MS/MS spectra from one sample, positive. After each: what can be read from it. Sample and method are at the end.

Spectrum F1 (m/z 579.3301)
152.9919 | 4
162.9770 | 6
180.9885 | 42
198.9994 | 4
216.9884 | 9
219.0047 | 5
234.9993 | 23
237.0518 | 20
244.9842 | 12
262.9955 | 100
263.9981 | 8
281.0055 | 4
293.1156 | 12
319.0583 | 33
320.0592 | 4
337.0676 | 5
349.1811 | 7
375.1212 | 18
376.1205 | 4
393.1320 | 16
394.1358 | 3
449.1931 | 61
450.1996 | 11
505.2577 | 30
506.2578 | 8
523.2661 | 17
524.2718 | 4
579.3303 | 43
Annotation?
Tentative composition C28H52O10P+. Elutes at 5.3 min.
Assigned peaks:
  579.3303: C28H52O10P+ (precursor)
  523.2661: C24H44O10P+ loss of C4H8
  505.2577: C24H42O9P+ loss of C4H10O
  449.1931: C20H34O9P+
  393.1320: C16H26O9P+
  337.0676: C12H18O9P+
  244.9842: C8H6O7P+
  216.9884: C7H6O6P+
  198.9994: C4H8O7P+
  180.9885: C4H6O6P+
  162.9770: C4H4O5P+

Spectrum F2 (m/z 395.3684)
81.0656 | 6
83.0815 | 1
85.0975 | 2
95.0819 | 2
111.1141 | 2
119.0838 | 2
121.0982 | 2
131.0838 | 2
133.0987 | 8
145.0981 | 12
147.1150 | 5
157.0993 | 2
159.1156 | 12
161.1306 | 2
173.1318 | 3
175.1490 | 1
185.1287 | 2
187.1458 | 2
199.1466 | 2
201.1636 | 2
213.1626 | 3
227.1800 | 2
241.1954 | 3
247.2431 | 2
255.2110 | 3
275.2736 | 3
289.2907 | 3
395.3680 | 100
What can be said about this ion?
Tentative composition C29H47+. Likely class: Steroids and steroid derivatives. Elutes at 5.1 min.
Structure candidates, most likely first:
  Ikshusterol, CCC(CCC(C)C1CCC2C3C(O)C=C4CC(O)CCC4(C)C3CCC12C)C(C)C as [M+H-2H2O]+, p=0.19
  Stigmast-4-ene-3,6-diol, CCC(CCC(C)C1CCC2C3CC(O)C4=CC(O)CCC4(C)C3CCC12C)C(C)C as [M+H-2H2O]+, p=0.04
  CCC(CCC(C)C1CCC2C3C=CC4=CC=CCC4(C)C3CCC12C)C(C)C as [M+H]+, p=0.04
  not listed, p=0.73
Assigned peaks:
  395.3680: C29H47+ (precursor)
  289.2907: C21H37+
  275.2736: C20H35+
  255.2110: C19H27+
  247.2431: C18H31+
  241.1954: C18H25+
  227.1800: C17H23+
  213.1626: C16H21+
  201.1636: C15H21+
  199.1466: C15H19+
  187.1458: C14H19+
  175.1490: C13H19+
  173.1318: C13H17+
  161.1306: C12H17+
  159.1156: C12H15+
  157.0993: C12H13+
  147.1150: C11H15+
  131.0838: C10H11+
  119.0838: C9H11+

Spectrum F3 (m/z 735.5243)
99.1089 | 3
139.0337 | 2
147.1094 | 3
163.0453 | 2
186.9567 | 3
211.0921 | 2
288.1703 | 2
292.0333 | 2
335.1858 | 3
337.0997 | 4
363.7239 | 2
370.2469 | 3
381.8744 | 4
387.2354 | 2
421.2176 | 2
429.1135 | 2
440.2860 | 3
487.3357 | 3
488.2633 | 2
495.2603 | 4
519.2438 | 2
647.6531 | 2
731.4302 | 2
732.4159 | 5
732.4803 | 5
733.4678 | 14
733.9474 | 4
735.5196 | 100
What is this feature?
Tentative composition C37H76NaO12+. Another ion of the same compound would help confirm this. Elutes at 5.1 min.

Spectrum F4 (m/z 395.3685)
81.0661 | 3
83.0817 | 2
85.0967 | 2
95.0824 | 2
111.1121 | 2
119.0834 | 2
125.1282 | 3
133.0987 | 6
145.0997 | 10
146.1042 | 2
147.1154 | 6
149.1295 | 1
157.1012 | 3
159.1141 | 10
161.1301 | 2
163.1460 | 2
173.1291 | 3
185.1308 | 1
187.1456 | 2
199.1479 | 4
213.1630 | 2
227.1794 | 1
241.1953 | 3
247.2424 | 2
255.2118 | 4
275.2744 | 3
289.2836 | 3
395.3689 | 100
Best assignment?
Tentative composition C29H47+. Likely class: Steroids and steroid derivatives. Elutes at 5.2 min.
Structure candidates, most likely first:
  Ikshusterol, CCC(CCC(C)C1CCC2C3C(O)C=C4CC(O)CCC4(C)C3CCC12C)C(C)C as [M+H-2H2O]+, p=0.19
  Stigmast-4-ene-3,6-diol, CCC(CCC(C)C1CCC2C3CC(O)C4=CC(O)CCC4(C)C3CCC12C)C(C)C as [M+H-2H2O]+, p=0.04
  CCC(CCC(C)C1CCC2C3C=CC4=CC=CCC4(C)C3CCC12C)C(C)C as [M+H]+, p=0.04
  not listed, p=0.73
Assigned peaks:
  395.3689: C29H47+ (precursor)
  275.2744: C20H35+
  255.2118: C19H27+
  247.2424: C18H31+
  241.1953: C18H25+
  227.1794: C17H23+
  213.1630: C16H21+
  199.1479: C15H19+
  187.1456: C14H19+
  185.1308: C14H17+
  163.1460: C12H19+
  161.1301: C12H17+
  157.1012: C12H13+
  147.1154: C11H15+
  145.0997: C11H13+
  119.0834: C9H11+

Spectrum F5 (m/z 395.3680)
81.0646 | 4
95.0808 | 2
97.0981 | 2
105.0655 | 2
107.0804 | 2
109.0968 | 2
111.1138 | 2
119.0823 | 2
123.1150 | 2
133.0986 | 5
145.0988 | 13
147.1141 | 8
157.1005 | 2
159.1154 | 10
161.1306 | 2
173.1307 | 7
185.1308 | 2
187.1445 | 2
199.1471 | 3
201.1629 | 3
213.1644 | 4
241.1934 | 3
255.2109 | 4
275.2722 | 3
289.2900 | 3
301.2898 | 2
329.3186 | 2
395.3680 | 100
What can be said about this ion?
Tentative composition C29H47+. Likely class: Steroids and steroid derivatives. Elutes at 5.2 min.
Structure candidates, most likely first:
  Ikshusterol, CCC(CCC(C)C1CCC2C3C(O)C=C4CC(O)CCC4(C)C3CCC12C)C(C)C as [M+H-2H2O]+, p=0.19
  Stigmast-4-ene-3,6-diol, CCC(CCC(C)C1CCC2C3CC(O)C4=CC(O)CCC4(C)C3CCC12C)C(C)C as [M+H-2H2O]+, p=0.04
  CCC(CCC(C)C1CCC2C3C=CC4=CC=CCC4(C)C3CCC12C)C(C)C as [M+H]+, p=0.04
  not listed, p=0.73
Assigned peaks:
  395.3680: C29H47+ (precursor)
  329.3186: C24H41+ loss of C5H6
  301.2898: C22H37+ loss of C7H10
  289.2900: C21H37+
  275.2722: C20H35+
  255.2109: C19H27+
  241.1934: C18H25+
  213.1644: C16H21+
  201.1629: C15H21+
  199.1471: C15H19+
  185.1308: C14H17+
  173.1307: C13H17+
  161.1306: C12H17+
  159.1154: C12H15+
  157.1005: C12H13+
  123.1150: C9H15+

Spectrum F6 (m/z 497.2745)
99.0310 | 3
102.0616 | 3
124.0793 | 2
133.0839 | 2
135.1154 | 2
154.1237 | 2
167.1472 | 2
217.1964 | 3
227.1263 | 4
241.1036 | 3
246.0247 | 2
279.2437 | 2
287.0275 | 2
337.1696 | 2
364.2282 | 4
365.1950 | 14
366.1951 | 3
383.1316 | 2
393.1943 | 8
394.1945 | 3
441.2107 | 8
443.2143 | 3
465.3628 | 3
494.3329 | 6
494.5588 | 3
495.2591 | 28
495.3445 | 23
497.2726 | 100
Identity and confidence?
Tentative composition C28H43NaO4P+. Another ion of the same compound would help confirm this. Elutes at 5.2 min.

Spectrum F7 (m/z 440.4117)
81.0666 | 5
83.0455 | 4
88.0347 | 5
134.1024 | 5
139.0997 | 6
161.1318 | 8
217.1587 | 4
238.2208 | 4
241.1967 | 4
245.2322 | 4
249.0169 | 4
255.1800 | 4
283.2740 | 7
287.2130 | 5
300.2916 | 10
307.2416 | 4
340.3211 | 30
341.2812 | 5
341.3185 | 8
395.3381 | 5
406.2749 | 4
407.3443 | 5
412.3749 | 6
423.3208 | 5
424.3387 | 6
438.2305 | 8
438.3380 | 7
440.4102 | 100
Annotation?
Formula candidates: C27H54NO3+ (45% of fragment height). Elutes at 5.3 min.

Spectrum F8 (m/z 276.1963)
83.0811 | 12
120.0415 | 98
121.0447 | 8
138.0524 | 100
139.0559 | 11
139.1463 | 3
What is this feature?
The ion is C17H26NO2+. Some main peaks are unassigned, so the spectrum may be mixed. Elutes at 5.2 min.

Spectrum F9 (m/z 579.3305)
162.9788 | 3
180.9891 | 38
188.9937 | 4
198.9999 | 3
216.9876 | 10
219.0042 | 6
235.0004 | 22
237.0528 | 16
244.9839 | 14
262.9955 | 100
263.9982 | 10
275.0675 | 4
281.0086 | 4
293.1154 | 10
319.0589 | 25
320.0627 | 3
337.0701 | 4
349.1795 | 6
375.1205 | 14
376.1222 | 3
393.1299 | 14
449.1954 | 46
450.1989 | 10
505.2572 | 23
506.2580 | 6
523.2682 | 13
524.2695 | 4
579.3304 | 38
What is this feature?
Tentative composition C28H52O10P+. Elutes at 5.3 min.
Assigned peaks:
  579.3304: C28H52O10P+ (precursor)
  523.2682: C24H44O10P+ loss of C4H8
  505.2572: C24H42O9P+ loss of C4H10O
  449.1954: C20H34O9P+
  393.1299: C16H26O9P+
  349.1795: C16H30O6P+
  244.9839: C8H6O7P+
  219.0042: C7H8O6P+
  216.9876: C7H6O6P+
  180.9891: C4H6O6P+

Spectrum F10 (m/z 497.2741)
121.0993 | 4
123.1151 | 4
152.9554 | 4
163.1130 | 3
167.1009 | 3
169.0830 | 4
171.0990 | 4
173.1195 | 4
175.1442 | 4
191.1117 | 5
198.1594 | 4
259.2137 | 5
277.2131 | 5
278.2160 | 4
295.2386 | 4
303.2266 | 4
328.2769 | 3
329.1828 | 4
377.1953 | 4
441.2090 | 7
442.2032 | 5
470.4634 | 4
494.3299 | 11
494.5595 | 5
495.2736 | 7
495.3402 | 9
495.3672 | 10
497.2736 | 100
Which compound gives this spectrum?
Tentative composition C28H43NaO4P+. Another ion of the same compound would help confirm this. Elutes at 5.3 min.

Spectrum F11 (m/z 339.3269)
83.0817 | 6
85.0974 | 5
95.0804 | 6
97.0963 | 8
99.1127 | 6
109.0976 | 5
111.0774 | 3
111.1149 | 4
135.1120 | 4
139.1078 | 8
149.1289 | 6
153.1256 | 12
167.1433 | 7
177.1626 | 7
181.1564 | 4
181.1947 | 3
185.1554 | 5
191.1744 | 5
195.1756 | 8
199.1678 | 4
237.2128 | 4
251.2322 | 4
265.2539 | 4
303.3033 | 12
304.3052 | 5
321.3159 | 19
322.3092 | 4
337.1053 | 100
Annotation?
Tentative composition C22H43O2+. Some main peaks are unassigned, so the spectrum may be mixed. Elutes at 5.4 min.

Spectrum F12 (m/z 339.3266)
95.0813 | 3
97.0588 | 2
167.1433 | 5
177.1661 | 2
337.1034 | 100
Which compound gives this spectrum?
The ion is C22H43O2+. A better scan would help confirm this. Some main peaks are unassigned, so the spectrum may be mixed. Elutes at 5.4 min.

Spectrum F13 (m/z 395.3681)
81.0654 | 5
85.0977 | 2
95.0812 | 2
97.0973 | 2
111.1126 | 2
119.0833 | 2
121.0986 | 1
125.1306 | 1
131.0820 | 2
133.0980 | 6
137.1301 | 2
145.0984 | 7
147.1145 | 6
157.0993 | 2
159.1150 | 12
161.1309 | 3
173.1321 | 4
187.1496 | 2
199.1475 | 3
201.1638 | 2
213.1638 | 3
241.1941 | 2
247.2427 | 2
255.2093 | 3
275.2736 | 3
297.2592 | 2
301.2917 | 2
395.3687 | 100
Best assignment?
Tentative composition C29H47+. Likely class: Steroids and steroid derivatives. Elutes at 5.2 min.
Structure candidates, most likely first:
  Ikshusterol, CCC(CCC(C)C1CCC2C3C(O)C=C4CC(O)CCC4(C)C3CCC12C)C(C)C as [M+H-2H2O]+, p=0.19
  Stigmast-4-ene-3,6-diol, CCC(CCC(C)C1CCC2C3CC(O)C4=CC(O)CCC4(C)C3CCC12C)C(C)C as [M+H-2H2O]+, p=0.04
  CCC(CCC(C)C1CCC2C3C=CC4=CC=CCC4(C)C3CCC12C)C(C)C as [M+H]+, p=0.04
  not listed, p=0.73
Assigned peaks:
  395.3687: C29H47+ (precursor)
  297.2592: C22H33+ loss of C7H14
  275.2736: C20H35+
  255.2093: C19H27+
  247.2427: C18H31+
  241.1941: C18H25+
  213.1638: C16H21+
  201.1638: C15H21+
  199.1475: C15H19+
  173.1321: C13H17+
  161.1309: C12H17+
  159.1150: C12H15+
  157.0993: C12H13+
  147.1145: C11H15+
  125.1306: C9H17+
  119.0833: C9H11+

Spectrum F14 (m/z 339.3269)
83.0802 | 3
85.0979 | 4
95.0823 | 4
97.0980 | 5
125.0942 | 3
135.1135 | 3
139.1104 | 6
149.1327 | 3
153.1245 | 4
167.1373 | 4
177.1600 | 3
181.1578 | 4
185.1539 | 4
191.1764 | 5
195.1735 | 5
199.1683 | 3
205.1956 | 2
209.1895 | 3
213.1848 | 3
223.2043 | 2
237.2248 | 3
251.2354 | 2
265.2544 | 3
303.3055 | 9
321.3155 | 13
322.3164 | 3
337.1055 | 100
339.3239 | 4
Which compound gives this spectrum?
Ion C22H43O2+, likely [M+H]+ of C22H42O2; structure open. Some main peaks are unassigned, so the spectrum may be mixed. Elutes at 5.4 min.

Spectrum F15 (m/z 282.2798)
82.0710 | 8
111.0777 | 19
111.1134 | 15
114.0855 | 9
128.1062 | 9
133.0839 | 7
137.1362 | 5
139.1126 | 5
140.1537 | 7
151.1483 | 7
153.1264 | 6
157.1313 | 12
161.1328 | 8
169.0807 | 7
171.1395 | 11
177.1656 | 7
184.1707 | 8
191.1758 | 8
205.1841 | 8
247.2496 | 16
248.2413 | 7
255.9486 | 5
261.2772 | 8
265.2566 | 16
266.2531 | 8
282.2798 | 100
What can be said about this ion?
The ion is C18H36NO+. A better scan would help confirm this. Elutes at 5.2 min.

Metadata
Source: Homo sapiens
MS platform: maXis
Clinical group: healthy
Material: skin
Project: DrugMetabolism
MassIVE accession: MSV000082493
